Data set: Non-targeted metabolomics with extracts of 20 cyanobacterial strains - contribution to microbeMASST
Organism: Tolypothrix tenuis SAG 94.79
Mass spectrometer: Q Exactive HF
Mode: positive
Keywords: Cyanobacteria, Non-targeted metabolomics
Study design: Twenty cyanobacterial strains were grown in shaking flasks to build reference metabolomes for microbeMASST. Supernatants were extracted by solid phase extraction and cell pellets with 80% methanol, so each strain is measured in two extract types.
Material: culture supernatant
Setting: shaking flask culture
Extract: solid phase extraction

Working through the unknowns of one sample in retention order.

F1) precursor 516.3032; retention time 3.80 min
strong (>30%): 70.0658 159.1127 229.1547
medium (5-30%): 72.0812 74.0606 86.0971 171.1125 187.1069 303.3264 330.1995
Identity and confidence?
Ion formula probably C23H42N5O8+. This spectrum alone may not be enough to confirm it. Estimated probability 0.70.
Peaks:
  330.1995 = C10H28N5O7+
  229.1547 = C11H21N2O3+
  171.1125 = C8H15N2O2+
  159.1127 = C7H15N2O2+
  86.0971 = C5H12N+
  74.0606 = C3H8NO+
  72.0812 = C4H10N+
  70.0658 = C4H8N+

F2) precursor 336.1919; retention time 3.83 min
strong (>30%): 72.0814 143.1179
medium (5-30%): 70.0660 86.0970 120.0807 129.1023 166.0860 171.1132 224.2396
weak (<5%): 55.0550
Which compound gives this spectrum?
C17H26N3O4+; most likely C17H25N3O4 as [M+H]+. No structure assigned. Estimated probability 0.97.
Peaks:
  171.1132 = C8H15N2O2+
  166.0860 = C9H12NO2+
  143.1179 = C7H15N2O+
  129.1023 = C6H13N2O+
  120.0807 = C8H10N+
  86.0970 = C5H12N+
  72.0814 = C4H10N+
  70.0660 = C4H8N+
  55.0550 = C4H7+
Possible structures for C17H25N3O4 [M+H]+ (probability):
  Ala-Val-Phe, CC(N)C(=O)NC(C(=O)NC(Cc1ccccc1)C(=O)O)C(C)C, p=0.24
  Val-Ala-Phe, CC(NC(=O)C(N)C(C)C)C(=O)NC(Cc1ccccc1)C(=O)O, p=0.22
  other, p=0.54

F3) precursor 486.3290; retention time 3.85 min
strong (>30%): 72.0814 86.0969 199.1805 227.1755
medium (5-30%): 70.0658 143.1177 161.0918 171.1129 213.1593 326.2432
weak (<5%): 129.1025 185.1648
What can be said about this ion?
Ion formula probably C23H44N5O6+. Estimated probability 0.51.
Peaks:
  227.1755 = C12H23N2O2+
  213.1593 = C11H21N2O2+
  199.1805 = C11H23N2O+
  185.1648 = C10H21N2O+
  171.1129 = C8H15N2O2+
  161.0918 = C6H13N2O3+
  143.1177 = C7H15N2O+
  129.1025 = C6H13N2O+
  86.0969 = C5H12N+
  72.0814 = C4H10N+
  70.0658 = C4H8N+

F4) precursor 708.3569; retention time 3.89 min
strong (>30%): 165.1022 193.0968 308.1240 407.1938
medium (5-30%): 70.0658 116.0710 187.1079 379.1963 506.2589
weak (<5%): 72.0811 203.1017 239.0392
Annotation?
Fragments with one fitting formula: 165.1022 C9H13N2O+, 116.0710 C5H10NO2+.

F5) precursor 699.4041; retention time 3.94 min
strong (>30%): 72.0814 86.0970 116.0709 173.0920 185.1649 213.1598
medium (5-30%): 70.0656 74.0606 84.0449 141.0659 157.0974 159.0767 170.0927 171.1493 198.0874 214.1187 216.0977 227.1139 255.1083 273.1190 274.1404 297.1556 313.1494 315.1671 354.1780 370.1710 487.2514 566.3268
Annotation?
Fragments with one fitting formula: 173.0920 C7H13N2O3+, 171.1493 C9H19N2O+, 170.0927 C7H12N3O2+, 159.0767 C6H11N2O3+, 157.0974 C7H13N2O2+, 141.0659 C6H9N2O2+, 116.0709 C5H10NO2+, 86.0970 C5H12N+, 84.0449 C4H6NO+, 74.0606 C3H8NO+, 72.0814 C4H10N+, 70.0656 C4H8N+. Often a marker: 86.0970 (leucine or isoleucine immonium), 70.0656 (proline immonium); isomers are possible.

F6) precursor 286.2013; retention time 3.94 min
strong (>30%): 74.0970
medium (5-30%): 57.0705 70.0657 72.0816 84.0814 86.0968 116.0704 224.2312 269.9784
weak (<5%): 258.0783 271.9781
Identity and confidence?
Ion formula probably C15H28NO4+. Estimated probability 0.87.
Peaks:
  116.0704 = C5H10NO2+
  86.0968 = C5H12N+
  84.0814 = C5H10N+
  74.0970 = C4H12N+
  72.0816 = C4H10N+
  70.0657 = C4H8N+
  57.0705 = C4H9+

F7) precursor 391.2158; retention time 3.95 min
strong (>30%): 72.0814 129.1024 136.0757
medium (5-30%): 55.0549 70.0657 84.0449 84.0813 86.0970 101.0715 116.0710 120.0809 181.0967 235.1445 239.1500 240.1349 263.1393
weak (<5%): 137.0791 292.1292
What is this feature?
Fragments with one fitting formula: 136.0757 C8H10NO+, 129.1024 C6H13N2O+, 120.0809 C8H10N+, 116.0710 C5H10NO2+, 101.0715 C4H9N2O+, 86.0970 C5H12N+, 84.0813 C5H10N+, 84.0449 C4H6NO+, 72.0814 C4H10N+, 70.0657 C4H8N+. Often a marker: 136.0757 (tyrosine immonium), 84.0813 (lysine or pipecolate immonium), 70.0657 (proline immonium); isomers are possible.

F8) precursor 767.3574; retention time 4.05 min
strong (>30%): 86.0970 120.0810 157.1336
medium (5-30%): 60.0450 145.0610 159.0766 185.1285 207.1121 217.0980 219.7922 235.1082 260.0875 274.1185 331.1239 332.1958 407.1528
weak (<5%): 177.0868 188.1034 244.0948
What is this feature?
Fragments with one fitting formula: 159.0766 C6H11N2O3+, 157.1336 C8H17N2O+, 145.0610 C5H9N2O3+, 120.0810 C8H10N+, 86.0970 C5H12N+. Often a marker: 120.0810 (phenylalanine immonium), 86.0970 (leucine or isoleucine immonium); isomers are possible.

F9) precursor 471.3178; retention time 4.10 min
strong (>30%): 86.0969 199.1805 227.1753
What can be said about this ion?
Tentative formulas, best first: C23H43N4O6+ (score 0.64, explains 88%). The first would be C23H42N4O6 as [M+H]+. Under C23H43N4O6+: main product ions: 227.1753 C12H23N2O2+, 199.1805 C11H23N2O+, 86.0969 C5H12N+.

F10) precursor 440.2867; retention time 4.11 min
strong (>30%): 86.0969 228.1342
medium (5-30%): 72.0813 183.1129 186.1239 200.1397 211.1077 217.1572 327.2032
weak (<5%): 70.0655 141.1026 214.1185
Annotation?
Ion formula probably C21H38N5O5+. Estimated probability 0.86.
Peaks:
  327.2032 = C15H27N4O4+
  228.1342 = C10H18N3O3+
  214.1185 = C9H16N3O3+
  211.1077 = C10H15N2O3+
  200.1397 = C9H18N3O2+
  186.1239 = C8H16N3O2+
  183.1129 = C9H15N2O2+
  141.1026 = C7H13N2O+
  86.0969 = C5H12N+
  72.0813 = C4H10N+
  70.0655 = C4H8N+

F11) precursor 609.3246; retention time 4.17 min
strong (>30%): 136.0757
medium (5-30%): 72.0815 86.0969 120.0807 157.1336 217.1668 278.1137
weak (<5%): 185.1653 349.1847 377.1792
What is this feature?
Tentative formulas, best first: C28H45N6O9+ (score 0.13, explains 89%). Fragments with one fitting formula: 157.1336 C8H17N2O+, 136.0757 C8H10NO+, 120.0807 C8H10N+, 86.0969 C5H12N+. Often a marker: 136.0757 (tyrosine immonium), 86.0969 (leucine or isoleucine immonium); isomers are possible.

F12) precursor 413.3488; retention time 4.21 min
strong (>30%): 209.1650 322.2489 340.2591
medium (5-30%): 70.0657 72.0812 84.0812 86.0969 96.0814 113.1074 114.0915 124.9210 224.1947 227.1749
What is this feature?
Fragments with one fitting formula: 114.0915 C6H12NO+, 113.1074 C6H13N2+, 96.0814 C6H10N+, 86.0969 C5H12N+, 84.0812 C5H10N+, 72.0812 C4H10N+, 70.0657 C4H8N+. Often a marker: 86.0969 (leucine or isoleucine immonium), 70.0657 (proline immonium); isomers are possible.

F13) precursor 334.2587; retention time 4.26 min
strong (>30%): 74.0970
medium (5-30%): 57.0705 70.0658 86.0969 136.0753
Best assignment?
Tentative formulas, best first: C17H36NO5+ (score 0.85, explains 62%). Fragments with one fitting formula: 86.0969 C5H12N+, 74.0970 C4H12N+, 57.0705 C4H9+. Often a marker: 86.0969 (leucine or isoleucine immonium); isomers are possible.

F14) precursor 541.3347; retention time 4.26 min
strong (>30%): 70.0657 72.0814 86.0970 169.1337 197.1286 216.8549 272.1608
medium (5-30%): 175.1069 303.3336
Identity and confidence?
Ion formula probably C25H45N6O7+. This ion alone may not settle the call. Estimated probability 0.70.
Peaks:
  272.1608 = C12H22N3O4+
  197.1286 = C10H17N2O2+
  169.1337 = C9H17N2O+
  86.0970 = C5H12N+
  72.0814 = C4H10N+
  70.0657 = C4H8N+

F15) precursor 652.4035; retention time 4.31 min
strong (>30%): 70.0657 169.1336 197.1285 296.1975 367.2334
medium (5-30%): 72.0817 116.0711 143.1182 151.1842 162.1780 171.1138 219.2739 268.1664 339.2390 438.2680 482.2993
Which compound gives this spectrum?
Fragments with one fitting formula: 169.1336 C9H17N2O+, 143.1182 C7H15N2O+, 116.0711 C5H10NO2+, 70.0657 C4H8N+. Often a marker: 70.0657 (proline immonium); isomers are possible.
